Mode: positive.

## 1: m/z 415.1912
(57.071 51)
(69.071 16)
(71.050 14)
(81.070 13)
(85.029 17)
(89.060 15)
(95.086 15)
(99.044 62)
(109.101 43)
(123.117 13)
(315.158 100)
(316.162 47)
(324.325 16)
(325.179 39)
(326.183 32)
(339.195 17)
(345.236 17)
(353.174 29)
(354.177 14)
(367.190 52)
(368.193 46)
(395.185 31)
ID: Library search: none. No formula scored well. Losses from the precursor: HF to 395.185, CH4S to 367.190. By mass alone: 109.101 C8H13+, 99.044 C5H7O2+, 95.086 C7H11+, 89.060 C4H9O2+, 85.029 C4H5O2+, 81.070 C6H9+, 71.050 C4H7O+, 69.071 C5H9+. Possible markers: 89.060 (polyethylene glycol unit). Eluted at 9.1 min. Collision energy 30.

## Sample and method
Species: Cricetulus griseus
Instrument: Thermo Q Exactive Orbitrap
This injection: material: Golgi membrane from CHO cells; extract: acidified chloroform/methanol (1:2); chromatography: Reversed phase; ACQUITY BEH C8 column (2.1 × 100 mm, 1.7 µm); Golgi membrane sample
Study: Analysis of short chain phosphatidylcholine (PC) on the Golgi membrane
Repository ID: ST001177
